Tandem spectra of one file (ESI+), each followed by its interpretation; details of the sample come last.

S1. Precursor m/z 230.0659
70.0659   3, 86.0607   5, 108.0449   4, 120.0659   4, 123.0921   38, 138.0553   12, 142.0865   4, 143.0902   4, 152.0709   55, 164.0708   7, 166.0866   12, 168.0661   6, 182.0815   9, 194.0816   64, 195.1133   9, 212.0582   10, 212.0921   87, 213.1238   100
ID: Ion formula probably C9H12NO6+. This spectrum alone may not be enough to confirm it. tR 212 s.

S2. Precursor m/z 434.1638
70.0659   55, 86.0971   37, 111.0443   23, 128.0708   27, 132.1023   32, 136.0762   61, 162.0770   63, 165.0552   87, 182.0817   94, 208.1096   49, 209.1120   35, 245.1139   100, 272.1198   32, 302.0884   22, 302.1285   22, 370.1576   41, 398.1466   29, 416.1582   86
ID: Small ions: 162.0770 C6H12NO4+, 136.0762 C8H10NO+, 132.1023 C6H14NO2+, 128.0708 C6H10NO2+, 111.0443 C6H7O2+, 86.0971 C5H12N+, 70.0659 C4H8N+. tR 212 s.

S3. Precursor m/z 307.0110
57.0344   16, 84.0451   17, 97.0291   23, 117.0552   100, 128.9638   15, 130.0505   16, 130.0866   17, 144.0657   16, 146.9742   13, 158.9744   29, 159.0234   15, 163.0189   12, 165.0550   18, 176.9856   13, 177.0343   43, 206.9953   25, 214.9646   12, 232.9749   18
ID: Small ions: 117.0552 C5H9O3+, 97.0291 C5H5O2+, 84.0451 C4H6NO+. tR 212 s.

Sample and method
Source given for the study: cereal vinegar sediment (food)
Mass spectrometer: Q Exactive HF-X
Study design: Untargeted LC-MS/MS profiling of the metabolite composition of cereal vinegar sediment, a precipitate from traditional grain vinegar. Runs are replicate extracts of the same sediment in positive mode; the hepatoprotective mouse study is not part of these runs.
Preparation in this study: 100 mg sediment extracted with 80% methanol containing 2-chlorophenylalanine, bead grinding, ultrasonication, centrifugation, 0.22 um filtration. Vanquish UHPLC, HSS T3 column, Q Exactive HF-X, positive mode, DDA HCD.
Method: positive mode, HSS T3, Q Exactive HF-X
Extract: 80% methanol
Material: cereal vinegar sediment
Data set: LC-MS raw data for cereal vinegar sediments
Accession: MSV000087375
